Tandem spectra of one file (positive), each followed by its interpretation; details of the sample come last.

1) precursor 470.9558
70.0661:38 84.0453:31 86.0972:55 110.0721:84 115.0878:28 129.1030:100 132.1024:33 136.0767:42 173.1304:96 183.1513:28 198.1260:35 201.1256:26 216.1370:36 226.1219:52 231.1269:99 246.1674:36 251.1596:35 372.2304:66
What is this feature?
Low-mass fragments fit 173.1304 C13H17+. Eluted at 178 s.

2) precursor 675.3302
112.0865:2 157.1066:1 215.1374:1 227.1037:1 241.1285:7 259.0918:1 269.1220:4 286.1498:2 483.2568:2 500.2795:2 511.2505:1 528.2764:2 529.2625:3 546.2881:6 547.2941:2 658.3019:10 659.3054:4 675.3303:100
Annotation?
Formula candidates: C35H48N4NaO8+ 0.23; C32H47N6O10+ 0.19. Neutral losses: NH3 to 658.3019, C5H7NO3 to 546.2881. Low-mass fragments fit 157.1066 C6H13N4O+. Eluted at 39 s.

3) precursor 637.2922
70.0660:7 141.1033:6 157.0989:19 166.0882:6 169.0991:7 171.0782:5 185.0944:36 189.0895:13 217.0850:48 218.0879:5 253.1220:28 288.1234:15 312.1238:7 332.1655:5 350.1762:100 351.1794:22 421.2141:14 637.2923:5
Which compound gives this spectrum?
Low-mass fragments fit 169.0991 C13H13+, 157.0989 C12H13+. Eluted at 178 s.

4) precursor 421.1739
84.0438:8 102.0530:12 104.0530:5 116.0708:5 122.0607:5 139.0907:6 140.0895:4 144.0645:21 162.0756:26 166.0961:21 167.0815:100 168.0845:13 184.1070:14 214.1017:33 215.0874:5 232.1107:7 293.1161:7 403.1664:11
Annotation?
Likely formula C16H28N4O7S ([M+H]+, ion C16H29N4O7S+). Eluted at 80 s.

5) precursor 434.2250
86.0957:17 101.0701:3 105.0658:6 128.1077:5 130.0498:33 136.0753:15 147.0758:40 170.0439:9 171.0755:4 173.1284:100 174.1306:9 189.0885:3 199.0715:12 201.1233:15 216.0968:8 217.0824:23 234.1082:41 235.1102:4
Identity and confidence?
Formula candidates: C18H38NNaO7P+ 0.43. Low-mass fragments fit 86.0957 C5H12N+. Eluted at 25 s.

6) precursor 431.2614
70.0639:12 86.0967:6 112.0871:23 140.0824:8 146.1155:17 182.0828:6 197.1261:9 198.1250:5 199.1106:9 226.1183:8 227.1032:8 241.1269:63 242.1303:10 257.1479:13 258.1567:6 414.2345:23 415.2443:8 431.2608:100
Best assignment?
Formula candidates: C23H35N4O4+ 0.77. Assuming C23H35N4O4+: main product ions: 414.2345 C23H32N3O4+, 258.1567 C15H20N3O+, 257.1479 C12H21N2O4+, 241.1269 C10H17N4O3+, 199.1106 C14H15O+, 198.1250 C14H16N+, 197.1261 C10H17N2O2+, 146.1155 C7H16NO2+, 70.0639 C4H8N+. Neutral losses: NH3 to 414.2345. Eluted at 103 s.

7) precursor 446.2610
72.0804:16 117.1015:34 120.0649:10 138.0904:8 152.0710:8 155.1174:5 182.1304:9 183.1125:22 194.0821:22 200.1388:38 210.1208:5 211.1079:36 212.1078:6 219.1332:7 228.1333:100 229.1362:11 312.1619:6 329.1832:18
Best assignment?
Low-mass fragments fit 138.0904 C8H12NO+, 120.0649 C4H10NO3+, 117.1015 C5H13N2O+, 72.0804 C4H10N+. Eluted at 53 s.

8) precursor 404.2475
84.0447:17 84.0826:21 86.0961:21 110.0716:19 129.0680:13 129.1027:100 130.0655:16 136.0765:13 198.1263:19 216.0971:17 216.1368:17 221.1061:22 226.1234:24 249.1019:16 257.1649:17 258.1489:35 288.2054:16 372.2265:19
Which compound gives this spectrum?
Low-mass fragments fit 129.0680 C10H9+, 86.0961 C5H12N+. Eluted at 163 s.

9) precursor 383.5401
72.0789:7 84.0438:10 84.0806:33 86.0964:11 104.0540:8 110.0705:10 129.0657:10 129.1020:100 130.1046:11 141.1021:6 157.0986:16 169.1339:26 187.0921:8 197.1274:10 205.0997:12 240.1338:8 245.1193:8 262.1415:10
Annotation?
Low-mass fragments fit 86.0964 C5H12N+, 84.0806 C5H10N+, 84.0438 C4H6NO+. Eluted at 146 s.

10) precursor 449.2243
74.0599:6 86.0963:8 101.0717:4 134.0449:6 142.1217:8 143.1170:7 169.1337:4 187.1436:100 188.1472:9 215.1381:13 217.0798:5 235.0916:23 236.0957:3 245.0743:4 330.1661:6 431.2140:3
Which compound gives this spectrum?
Low-mass fragments fit 143.1170 C7H15N2O+, 142.1217 C8H16NO+, 86.0963 C5H12N+, 74.0599 C3H8NO+. Eluted at 40 s.

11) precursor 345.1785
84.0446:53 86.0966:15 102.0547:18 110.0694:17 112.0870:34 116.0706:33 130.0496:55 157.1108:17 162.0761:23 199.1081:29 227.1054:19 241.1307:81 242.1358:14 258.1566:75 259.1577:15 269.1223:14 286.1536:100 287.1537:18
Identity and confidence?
Low-mass fragments fit 110.0694 C5H8N3+, 102.0547 C4H8NO2+. Eluted at 134 s.

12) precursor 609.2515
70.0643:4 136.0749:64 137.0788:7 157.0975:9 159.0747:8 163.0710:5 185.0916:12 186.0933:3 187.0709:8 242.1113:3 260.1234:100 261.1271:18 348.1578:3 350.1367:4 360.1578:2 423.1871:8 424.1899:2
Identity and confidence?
Low-mass fragments fit 159.0747 C6H11N2O3+, 136.0749 C8H10NO+. Eluted at 60 s.

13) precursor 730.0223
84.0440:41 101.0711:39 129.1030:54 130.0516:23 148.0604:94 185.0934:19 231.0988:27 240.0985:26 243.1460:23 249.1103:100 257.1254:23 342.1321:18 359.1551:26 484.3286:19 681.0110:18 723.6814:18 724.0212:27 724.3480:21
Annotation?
Low-mass fragments fit 84.0440 C4H6NO+. Eluted at 156 s.

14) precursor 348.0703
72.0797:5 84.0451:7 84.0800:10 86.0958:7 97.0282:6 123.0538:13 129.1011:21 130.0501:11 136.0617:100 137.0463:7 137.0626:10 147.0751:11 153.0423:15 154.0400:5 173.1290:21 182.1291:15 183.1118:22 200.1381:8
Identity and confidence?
Low-mass fragments fit 147.0751 C5H11N2O3+, 97.0282 C5H5O2+, 86.0958 C5H12N+, 84.0800 C5H10N+, 72.0797 C4H10N+. Eluted at 19 s.

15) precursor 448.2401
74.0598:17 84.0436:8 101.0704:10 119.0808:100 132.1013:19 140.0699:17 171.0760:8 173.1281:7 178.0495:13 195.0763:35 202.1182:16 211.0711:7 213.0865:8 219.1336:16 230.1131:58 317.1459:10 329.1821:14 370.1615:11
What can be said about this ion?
Formula candidates: C23H34N3O6+ 0.56. If right, neutral C23H33N3O6, [M+H]+. Assuming C23H34N3O6+: peaks explained: 370.1615 C21H24NO5+, 329.1821 C19H25N2O3+, 317.1459 C17H21N2O4+, 140.0699 C7H10NO2+, 132.1013 C6H14NO2+, 119.0808 C4H11N2O2+, 101.0704 C4H9N2O+, 84.0436 C4H6NO+, 74.0598 C3H8NO+. Eluted at 62 s.

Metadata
Sample origin: Mus musculus
Acquired on: impact
Method: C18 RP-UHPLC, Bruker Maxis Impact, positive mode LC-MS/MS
